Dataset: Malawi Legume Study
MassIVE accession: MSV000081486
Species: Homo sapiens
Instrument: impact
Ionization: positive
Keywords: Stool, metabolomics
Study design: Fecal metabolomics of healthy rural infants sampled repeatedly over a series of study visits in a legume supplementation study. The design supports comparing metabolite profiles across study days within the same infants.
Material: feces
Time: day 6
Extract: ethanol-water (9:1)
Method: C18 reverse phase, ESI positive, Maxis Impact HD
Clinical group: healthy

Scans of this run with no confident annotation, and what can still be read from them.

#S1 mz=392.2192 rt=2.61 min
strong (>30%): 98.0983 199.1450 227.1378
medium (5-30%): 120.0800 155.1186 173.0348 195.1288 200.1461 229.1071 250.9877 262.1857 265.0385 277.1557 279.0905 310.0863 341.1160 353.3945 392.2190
C20H30N3O5+; most likely C20H29N3O5 as [M+H]+. No structure assigned. This scan alone may not settle the call. (p = 0.75).
Peak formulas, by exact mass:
  392.2190 precursor
  277.1557 C15H21N2O3+
  229.1071 C11H17O5+
  227.1378 C11H19N2O3+
  199.1450 C10H19N2O2+
  173.0348 C9H5N2O2+
  155.1186 C8H15N2O+
  120.0800 C8H10N+
  98.0983 C6H12N+

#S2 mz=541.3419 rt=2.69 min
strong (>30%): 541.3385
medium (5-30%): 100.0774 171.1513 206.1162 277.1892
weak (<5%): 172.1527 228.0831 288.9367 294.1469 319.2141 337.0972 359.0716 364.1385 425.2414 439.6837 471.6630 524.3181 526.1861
Tentative composition C30H45N4O5+. This scan alone may not settle the call. (p = 0.75).
Peak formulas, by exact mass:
  541.3385 precursor
  524.3181 C30H42N3O5+
  425.2414 C25H33N2O4+
  319.2141 C17H27N4O2+
  294.1469 C14H20N3O4+
  277.1892 C11H25N4O4+
  228.0831 C17H10N+
  171.1513 C9H19N2O+
  100.0774 C5H10NO+

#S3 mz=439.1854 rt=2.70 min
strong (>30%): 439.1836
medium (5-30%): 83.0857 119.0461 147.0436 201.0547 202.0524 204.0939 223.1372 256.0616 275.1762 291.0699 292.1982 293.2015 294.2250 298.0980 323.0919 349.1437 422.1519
C24H27N2O6+; most likely C24H26N2O6 as [M+H]+. No structure assigned. This scan alone may not settle the call. (p = 0.70).
Peak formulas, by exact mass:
  323.0919 C19H15O5+
  293.2015 C20H25N2+
  275.1762 C16H23N2O2+
  256.0616 C14H10NO4+
  202.0524 C11H8NO3+
  201.0547 C12H9O3+
  147.0436 C9H7O2+
  119.0461 C3H7N2O3+
  83.0857 C6H11+

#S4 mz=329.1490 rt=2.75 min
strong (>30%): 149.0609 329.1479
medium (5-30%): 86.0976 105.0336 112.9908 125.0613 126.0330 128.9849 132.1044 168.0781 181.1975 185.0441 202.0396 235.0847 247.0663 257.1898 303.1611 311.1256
Tentative composition C18H21N2O4+. This scan alone may not settle the call. (p = 0.53).
Peak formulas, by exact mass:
  329.1479 precursor
  149.0609 C9H9O2+
  132.1044 C6H14NO2+
  125.0613 C7H9O2+
  105.0336 C7H5O+
  86.0976 C5H12N+

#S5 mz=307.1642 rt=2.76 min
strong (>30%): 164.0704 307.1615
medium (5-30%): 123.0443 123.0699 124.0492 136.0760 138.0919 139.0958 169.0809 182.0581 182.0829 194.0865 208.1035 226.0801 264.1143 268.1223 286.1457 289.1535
Tentative composition C16H23N2O4+. This scan alone may not settle the call. (p = 0.72).
Peak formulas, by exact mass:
  289.1535 C16H21N2O3+
  182.0829 C9H12NO3+
  164.0704 C9H10NO2+
  138.0919 C8H12NO+
  136.0760 C8H10NO+
  123.0443 C7H7O2+

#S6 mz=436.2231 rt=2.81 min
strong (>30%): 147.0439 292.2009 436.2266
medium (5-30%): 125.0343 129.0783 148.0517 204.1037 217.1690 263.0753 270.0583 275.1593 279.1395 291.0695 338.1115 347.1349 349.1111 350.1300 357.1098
Ion formula C25H30N3O4+; adduct and structure open. This scan alone may not settle the call. (p = 0.91).
Peak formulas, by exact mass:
  436.2266 precursor
  338.1115 C18H16N3O4+
  291.0695 C18H11O4+
  279.1395 C19H19O2+
  204.1037 C12H14NO2+
  148.0517 C7H6N3O+
  147.0439 C9H7O2+
  125.0343 C5H5N2O2+

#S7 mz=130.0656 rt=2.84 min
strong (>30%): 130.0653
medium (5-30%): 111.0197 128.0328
Tentative composition C9H8N+. This scan alone may not settle the call.

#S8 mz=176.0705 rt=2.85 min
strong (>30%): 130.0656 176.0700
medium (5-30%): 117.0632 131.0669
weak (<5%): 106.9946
Tentative composition C10H10NO2+. This scan alone may not settle the call. (p = 0.74).
Peak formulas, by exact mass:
  176.0700 precursor
  130.0656 C9H8N+
Possible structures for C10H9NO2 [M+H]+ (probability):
  Indole-3-acetic acid, O=C(O)Cc1c[nH]c2ccccc12, p=0.45
  something else, p=0.55

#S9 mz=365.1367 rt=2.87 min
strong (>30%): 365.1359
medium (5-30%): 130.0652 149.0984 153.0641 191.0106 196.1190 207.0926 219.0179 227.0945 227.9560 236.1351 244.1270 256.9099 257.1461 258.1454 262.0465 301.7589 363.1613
Ion formula C20H22NaO5+; adduct and structure open. This ion alone may not settle the call.

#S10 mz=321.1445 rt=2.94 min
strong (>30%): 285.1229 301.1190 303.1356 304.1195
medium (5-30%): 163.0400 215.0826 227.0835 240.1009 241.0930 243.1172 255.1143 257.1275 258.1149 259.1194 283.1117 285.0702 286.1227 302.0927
Tentative composition C16H21N2O5+. (p = 0.86).
Peak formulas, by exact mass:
  304.1195 C16H18NO5+
  303.1356 C16H19N2O4+
  285.1229 C16H17N2O3+
  258.1149 C15H16NO3+
  255.1143 C15H15N2O2+
  227.0835 C13H11N2O2+
  215.0826 C12H11N2O2+
  163.0400 C9H7O3+

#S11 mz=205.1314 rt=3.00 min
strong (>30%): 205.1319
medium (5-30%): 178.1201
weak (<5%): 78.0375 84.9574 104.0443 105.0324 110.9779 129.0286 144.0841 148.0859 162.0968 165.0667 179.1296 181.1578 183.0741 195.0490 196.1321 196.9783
Ion formula C10H18N2NaO+; adduct and structure open. This scan alone may not settle the call. (p = 0.90).
Peak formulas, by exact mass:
  205.1319 precursor
  178.1201 C9H17NNaO+

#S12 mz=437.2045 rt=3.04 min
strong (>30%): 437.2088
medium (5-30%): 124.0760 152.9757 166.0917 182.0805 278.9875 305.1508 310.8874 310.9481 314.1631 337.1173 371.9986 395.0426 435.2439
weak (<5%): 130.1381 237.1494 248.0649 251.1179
Tentative composition C23H30N2NaO5+. This scan alone may not settle the call. (p = 0.75).
Peak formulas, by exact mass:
  437.2088 precursor
  337.1173 C17H18N2NaO4+
  124.0760 C7H10NO+

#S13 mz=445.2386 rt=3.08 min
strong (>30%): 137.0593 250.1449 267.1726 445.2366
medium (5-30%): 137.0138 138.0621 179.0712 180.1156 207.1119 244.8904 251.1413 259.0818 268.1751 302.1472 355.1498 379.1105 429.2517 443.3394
Tentative composition C24H33N2O6+. This scan alone may not settle the call. (p = 0.80).
Peak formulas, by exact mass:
  445.2366 precursor
  267.1726 C14H23N2O3+
  251.1413 C13H19N2O3+
  250.1449 C14H20NO3+
  179.0712 C10H11O3+
  137.0593 C8H9O2+
Possible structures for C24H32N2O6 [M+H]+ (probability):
  JBIR-94, COc1cc(CCC(=O)NCCCCNC(=O)CCc2ccc(O)c(OC)c2)ccc1O, p=0.29
  something else, p=0.71

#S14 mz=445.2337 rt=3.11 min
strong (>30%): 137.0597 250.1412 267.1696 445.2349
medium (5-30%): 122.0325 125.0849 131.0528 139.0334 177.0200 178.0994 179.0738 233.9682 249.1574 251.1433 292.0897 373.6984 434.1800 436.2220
[M+H]+ of C24H32N2O6; a weak lead is JBIR-94, COc1cc(CCC(=O)NCCCCNC(=O)CCc2ccc(O)c(OC)c2)ccc1O or something close to it. (p = 0.50).
Peak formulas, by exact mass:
  445.2349 precursor
  177.0200 C9H5O4+
  137.0597 C8H9O2+
Possible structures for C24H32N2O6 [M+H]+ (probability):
  JBIR-94, COc1cc(CCC(=O)NCCCCNC(=O)CCc2ccc(O)c(OC)c2)ccc1O, p=0.40
  something else, p=0.60

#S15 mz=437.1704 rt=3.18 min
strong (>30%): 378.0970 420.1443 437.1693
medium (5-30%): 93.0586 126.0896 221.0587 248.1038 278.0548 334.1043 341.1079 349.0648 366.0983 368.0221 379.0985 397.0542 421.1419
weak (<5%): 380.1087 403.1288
Tentative composition C24H25N2O6+. This scan alone may not settle the call. (p = 0.71).
Peak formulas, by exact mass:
  437.1693 precursor
  421.1419 C23H21N2O6+
  420.1443 C24H22NO6+
  403.1288 C23H19N2O5+
  379.0985 C20H15N2O6+
  378.0970 C21H16NO6+
  366.0983 C20H16NO6+

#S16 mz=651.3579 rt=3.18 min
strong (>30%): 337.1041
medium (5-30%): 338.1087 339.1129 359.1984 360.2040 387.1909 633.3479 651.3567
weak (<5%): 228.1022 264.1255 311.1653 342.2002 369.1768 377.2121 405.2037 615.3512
C32H51N4O10+; most likely C32H50N4O10 as [M+H]+. No structure assigned. This scan alone may not settle the call. (p = 0.78).
Peak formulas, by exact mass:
  651.3567 precursor
  633.3479 C32H49N4O9+
  377.2121 C20H29N2O5+
  342.2002 C23H24N3+
  264.1255 C14H18NO4+
  228.1022 C14H14NO2+
Possible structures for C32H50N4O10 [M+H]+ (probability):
  CC(C)CC(NC(=O)C(Cc1ccccc1)NCC(=O)C(O)C(O)C(O)CO)C(=O)NC(CC(C)C)C(=O)N1CCCC1C(=O)O (in silico), p=0.13
  something else, p=0.87

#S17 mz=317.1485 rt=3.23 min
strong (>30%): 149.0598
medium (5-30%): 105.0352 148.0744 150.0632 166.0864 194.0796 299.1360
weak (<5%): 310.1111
Tentative composition C17H21N2O4+. This scan alone may not settle the call. (p = 0.90).
Peak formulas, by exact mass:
  166.0864 C9H12NO2+
  149.0598 C9H9O2+
  105.0352 C7H5O+

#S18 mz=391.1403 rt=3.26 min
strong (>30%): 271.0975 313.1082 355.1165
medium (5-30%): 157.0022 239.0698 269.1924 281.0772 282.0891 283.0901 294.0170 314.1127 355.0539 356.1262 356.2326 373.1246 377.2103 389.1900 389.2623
Tentative composition C20H23O8+. (p = 0.60).
Peak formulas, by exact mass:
  355.1165 C20H19O6+
  313.1082 C18H17O5+
  271.0975 C16H15O4+
  239.0698 C15H11O3+

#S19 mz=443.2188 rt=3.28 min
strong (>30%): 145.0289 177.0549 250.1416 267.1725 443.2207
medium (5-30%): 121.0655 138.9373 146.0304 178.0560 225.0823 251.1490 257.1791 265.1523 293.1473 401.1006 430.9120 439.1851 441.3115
Tentative composition C24H31N2O6+. (p = 0.52).
Peak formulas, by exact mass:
  443.2207 precursor
  267.1725 C14H23N2O3+
  251.1490 C11H23O6+
  177.0549 C10H9O3+
  145.0289 C9H5O2+
  121.0655 C8H9O+

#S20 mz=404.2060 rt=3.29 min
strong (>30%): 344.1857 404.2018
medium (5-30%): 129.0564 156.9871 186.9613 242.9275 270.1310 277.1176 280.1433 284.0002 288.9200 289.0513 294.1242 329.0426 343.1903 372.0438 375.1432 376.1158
Tentative composition C20H31NNaO6+. This scan alone may not settle the call.

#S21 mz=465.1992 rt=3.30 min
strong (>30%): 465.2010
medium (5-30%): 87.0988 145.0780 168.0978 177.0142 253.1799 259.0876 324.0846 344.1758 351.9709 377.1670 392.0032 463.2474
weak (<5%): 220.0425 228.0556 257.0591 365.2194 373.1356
Tentative composition C24H30N2NaO6+. This ion alone may not settle the call. (p = 0.73).
Peak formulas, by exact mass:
  465.2010 precursor
  373.1356 C17H22N2NaO6+
  365.2194 C21H30N2NaO2+
  324.0846 C16H15NNaO5+
  259.0876 C15H12N2NaO+
  145.0780 C9H9N2+

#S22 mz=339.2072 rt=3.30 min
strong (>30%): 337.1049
Tentative composition C21H27N2O2+. This scan alone may not settle the call. Some main peaks are unassigned, so the spectrum may be mixed.

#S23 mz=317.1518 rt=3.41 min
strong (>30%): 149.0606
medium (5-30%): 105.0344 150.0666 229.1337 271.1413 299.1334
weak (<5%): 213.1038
C17H21N2O4+; most likely C17H20N2O4 as [M+H]+. No structure assigned. (p = 0.78).
Peak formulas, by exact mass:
  229.1337 C14H17N2O+
  213.1038 C13H13N2O+
  149.0606 C9H9O2+
  105.0344 C7H5O+

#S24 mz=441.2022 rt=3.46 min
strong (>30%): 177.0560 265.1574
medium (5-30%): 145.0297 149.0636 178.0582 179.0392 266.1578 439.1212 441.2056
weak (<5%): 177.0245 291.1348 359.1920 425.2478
Likely Diferuloyl putrescine, COc1cc(C=CC(=O)NCCCCNC(=O)C=Cc2ccc(O)c(OC)c2)ccc1O or a close isomer (C24H28N2O6, [M+H]+). Likely class: Cinnamic acids and derivatives. (p = 0.76).
Peak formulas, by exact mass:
  441.2056 precursor
  291.1348 C15H19N2O4+
  266.1578 C18H20NO+
  177.0560 C10H9O3+
  145.0297 C9H5O2+
Possible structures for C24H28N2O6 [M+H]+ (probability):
  Diferuloyl putrescine, COc1cc(C=CC(=O)NCCCCNC(=O)C=Cc2ccc(O)c(OC)c2)ccc1O, p=0.47
  COc1ccc(C=CC(=O)NCCCCNC(=O)C=Cc2ccc(OC)c(O)c2)cc1O, p=0.15
  COc1cc(C=CC(=O)N(CCCCN)C(=O)C=Cc2ccc(O)c(OC)c2)ccc1O, p=0.06
  something else, p=0.32

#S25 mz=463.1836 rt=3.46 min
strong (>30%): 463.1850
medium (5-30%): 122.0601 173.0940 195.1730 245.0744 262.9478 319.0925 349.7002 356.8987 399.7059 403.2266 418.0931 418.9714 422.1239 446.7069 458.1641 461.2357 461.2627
Tentative composition C24H28N2NaO6+. This scan alone may not settle the call.
